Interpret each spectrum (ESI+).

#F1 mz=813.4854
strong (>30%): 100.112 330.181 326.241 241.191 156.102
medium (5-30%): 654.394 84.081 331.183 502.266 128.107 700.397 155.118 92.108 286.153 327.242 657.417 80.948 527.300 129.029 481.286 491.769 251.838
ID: Fragments with one fitting formula: 128.107 C7H14NO+, 100.112 C6H14N+, 84.081 C5H10N+. Often a marker: 84.081 (lysine or pipecolate immonium); isomers are possible. Formula: undetermined. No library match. Observed at 11.5 min.

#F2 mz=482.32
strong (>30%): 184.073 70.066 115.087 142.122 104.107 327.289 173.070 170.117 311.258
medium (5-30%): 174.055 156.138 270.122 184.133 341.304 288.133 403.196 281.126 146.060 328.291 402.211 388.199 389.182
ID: Fragments with one fitting formula: 115.087 C5H11N2O+, 104.107 C5H14NO+, 70.066 C4H8N+. Often a marker: 104.107 (choline), 70.066 (proline immonium); isomers are possible. Formula: undetermined. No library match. Observed at 11.5 min.

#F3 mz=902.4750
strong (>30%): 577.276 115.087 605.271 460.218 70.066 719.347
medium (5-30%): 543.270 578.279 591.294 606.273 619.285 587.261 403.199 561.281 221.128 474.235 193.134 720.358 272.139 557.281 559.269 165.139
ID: Fragments with one fitting formula: 165.139 C10H17N2+, 115.087 C5H11N2O+, 70.066 C4H8N+. Often a marker: 70.066 (proline immonium); isomers are possible. Formula: undetermined. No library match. Observed at 11.6 min.

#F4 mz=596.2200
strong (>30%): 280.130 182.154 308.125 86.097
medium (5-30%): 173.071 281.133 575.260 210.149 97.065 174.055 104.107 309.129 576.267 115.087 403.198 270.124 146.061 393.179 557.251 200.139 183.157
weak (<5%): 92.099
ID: Fragments with one fitting formula: 115.087 C5H11N2O+, 104.107 C5H14NO+, 97.065 C6H9O+, 86.097 C5H12N+. Formula: undetermined. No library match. Observed at 11.6 min.

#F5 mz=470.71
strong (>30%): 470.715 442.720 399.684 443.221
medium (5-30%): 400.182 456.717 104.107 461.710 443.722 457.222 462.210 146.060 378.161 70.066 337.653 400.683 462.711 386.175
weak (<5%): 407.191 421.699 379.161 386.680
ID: Fragments with one fitting formula: 104.107 C5H14NO+, 70.066 C4H8N+. Often a marker: 104.107 (choline); isomers are possible. Formula: undetermined. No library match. Observed at 11.6 min.

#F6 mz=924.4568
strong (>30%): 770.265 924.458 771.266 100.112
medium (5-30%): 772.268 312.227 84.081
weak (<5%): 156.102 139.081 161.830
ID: Fragments with one fitting formula: 100.112 C6H14N+, 84.081 C5H10N+. Formula: undetermined. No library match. Observed at 11.7 min.

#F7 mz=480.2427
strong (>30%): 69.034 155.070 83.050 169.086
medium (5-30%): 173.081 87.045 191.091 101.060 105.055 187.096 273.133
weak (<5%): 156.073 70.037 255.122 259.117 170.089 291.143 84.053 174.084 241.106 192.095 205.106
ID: Fragments with one fitting formula: 105.055 C4H9O3+, 101.060 C5H9O2+, 87.045 C4H7O2+, 83.050 C5H7O+, 69.034 C4H5O+. Formula: undetermined. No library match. Observed at 11.7 min.

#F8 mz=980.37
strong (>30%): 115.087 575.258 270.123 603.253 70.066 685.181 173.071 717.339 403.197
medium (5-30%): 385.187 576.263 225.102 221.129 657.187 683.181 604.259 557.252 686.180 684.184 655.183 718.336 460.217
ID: Fragments with one fitting formula: 115.087 C5H11N2O+, 70.066 C4H8N+. Often a marker: 70.066 (proline immonium); isomers are possible. Formula: undetermined. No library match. Observed at 11.8 min.

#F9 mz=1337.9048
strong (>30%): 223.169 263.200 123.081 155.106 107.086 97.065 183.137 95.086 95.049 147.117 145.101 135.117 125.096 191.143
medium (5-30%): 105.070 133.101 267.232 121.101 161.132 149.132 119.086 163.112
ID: Fragments with one fitting formula: 147.117 C11H15+, 145.101 C11H13+, 135.117 C10H15+, 133.101 C10H13+, 123.081 C8H11O+, 121.101 C9H13+, 119.086 C9H11+, 107.086 C8H11+, 105.070 C8H9+, 97.065 C6H9O+, 95.086 C7H11+, 95.049 C6H7O+. Formula: undetermined. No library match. Observed at 11.8 min.

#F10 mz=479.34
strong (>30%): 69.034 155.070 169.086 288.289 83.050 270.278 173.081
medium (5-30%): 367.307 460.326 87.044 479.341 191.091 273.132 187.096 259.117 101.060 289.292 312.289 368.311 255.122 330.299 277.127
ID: Fragments with one fitting formula: 101.060 C5H9O2+, 87.044 C4H7O2+, 83.050 C5H7O+, 69.034 C4H5O+. Formula: undetermined. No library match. Observed at 11.8 min.

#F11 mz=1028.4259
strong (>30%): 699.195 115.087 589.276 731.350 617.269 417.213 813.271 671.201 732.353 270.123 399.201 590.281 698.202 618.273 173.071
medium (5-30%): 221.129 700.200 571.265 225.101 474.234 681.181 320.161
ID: Fragments with one fitting formula: 115.087 C5H11N2O+. Formula: undetermined. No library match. Observed at 11.8 min.

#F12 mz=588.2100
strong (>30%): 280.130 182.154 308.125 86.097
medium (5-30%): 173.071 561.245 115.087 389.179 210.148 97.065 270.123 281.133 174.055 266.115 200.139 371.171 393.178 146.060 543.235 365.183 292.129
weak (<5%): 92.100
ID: Fragments with one fitting formula: 115.087 C5H11N2O+, 97.065 C6H9O+, 86.097 C5H12N+. Often a marker: 86.097 (leucine or isoleucine immonium); isomers are possible. Formula: undetermined. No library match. Observed at 11.8 min.

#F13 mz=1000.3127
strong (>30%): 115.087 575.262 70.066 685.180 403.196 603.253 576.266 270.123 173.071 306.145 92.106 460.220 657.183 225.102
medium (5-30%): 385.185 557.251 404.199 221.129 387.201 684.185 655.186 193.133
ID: Fragments with one fitting formula: 115.087 C5H11N2O+, 70.066 C4H8N+. Often a marker: 70.066 (proline immonium); isomers are possible. Formula: undetermined. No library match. Observed at 11.9 min.

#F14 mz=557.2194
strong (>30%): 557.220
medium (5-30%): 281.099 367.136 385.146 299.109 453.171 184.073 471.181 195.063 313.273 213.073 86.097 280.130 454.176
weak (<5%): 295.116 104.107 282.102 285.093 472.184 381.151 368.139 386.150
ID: Fragments with one fitting formula: 104.107 C5H14NO+, 86.097 C5H12N+. Often a marker: 104.107 (choline); isomers are possible. Formula: undetermined. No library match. Observed at 12.0 min.

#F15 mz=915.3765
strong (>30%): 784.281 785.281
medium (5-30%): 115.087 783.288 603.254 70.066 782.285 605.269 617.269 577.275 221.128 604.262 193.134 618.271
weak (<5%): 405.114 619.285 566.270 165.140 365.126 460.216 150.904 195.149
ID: Fragments with one fitting formula: 115.087 C5H11N2O+, 70.066 C4H8N+. Often a marker: 70.066 (proline immonium); isomers are possible. Formula: undetermined. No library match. Observed at 12.0 min.

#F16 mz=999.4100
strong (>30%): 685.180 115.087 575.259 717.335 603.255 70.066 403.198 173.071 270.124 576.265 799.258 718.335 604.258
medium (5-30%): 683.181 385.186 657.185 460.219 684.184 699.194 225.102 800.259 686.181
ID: Fragments with one fitting formula: 115.087 C5H11N2O+, 70.066 C4H8N+. Often a marker: 70.066 (proline immonium); isomers are possible. Formula: undetermined. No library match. Observed at 12.0 min.

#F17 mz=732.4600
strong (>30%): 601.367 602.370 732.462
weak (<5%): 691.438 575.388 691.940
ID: Formula: undetermined. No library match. Observed at 12.1 min.

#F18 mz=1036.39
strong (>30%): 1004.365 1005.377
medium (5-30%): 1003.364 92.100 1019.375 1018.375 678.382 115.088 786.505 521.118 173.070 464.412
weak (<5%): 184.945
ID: Fragments with one fitting formula: 115.088 C5H11N2O+. Formula: undetermined. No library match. Observed at 12.1 min.

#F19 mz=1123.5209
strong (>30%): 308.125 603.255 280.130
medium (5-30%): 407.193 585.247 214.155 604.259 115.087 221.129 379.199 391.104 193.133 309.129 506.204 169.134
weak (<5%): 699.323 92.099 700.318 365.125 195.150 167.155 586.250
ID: Fragments with one fitting formula: 169.134 C9H17N2O+, 115.087 C5H11N2O+. Formula: undetermined. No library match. Observed at 12.1 min.

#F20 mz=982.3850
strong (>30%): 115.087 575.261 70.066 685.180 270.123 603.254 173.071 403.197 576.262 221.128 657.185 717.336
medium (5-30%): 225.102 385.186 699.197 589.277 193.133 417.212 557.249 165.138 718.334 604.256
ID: Fragments with one fitting formula: 165.138 C10H17N2+, 115.087 C5H11N2O+, 70.066 C4H8N+. Often a marker: 70.066 (proline immonium); isomers are possible. Formula: undetermined. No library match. Observed at 12.1 min.

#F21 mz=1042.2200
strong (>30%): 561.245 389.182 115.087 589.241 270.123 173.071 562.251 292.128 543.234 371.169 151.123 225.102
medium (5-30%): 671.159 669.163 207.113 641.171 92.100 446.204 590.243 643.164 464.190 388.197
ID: Fragments with one fitting formula: 151.123 C9H15N2+, 115.087 C5H11N2O+. Formula: undetermined. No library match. Observed at 12.2 min.

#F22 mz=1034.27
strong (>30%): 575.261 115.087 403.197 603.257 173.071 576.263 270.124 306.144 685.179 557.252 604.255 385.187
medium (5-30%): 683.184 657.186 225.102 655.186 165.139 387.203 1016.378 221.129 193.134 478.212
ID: Fragments with one fitting formula: 165.139 C10H17N2+, 115.087 C5H11N2O+. Formula: undetermined. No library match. Observed at 12.2 min.

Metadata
Organism or sample type: Theonella swinhoei
Instrument: Q Exactive
Study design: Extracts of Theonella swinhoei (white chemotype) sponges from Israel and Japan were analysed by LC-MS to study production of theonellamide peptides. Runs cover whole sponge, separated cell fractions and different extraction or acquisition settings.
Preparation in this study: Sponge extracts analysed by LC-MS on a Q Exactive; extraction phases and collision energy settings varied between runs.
Sample: material: sponge tissue
Study: Theonella swinhoei (white chemotype)
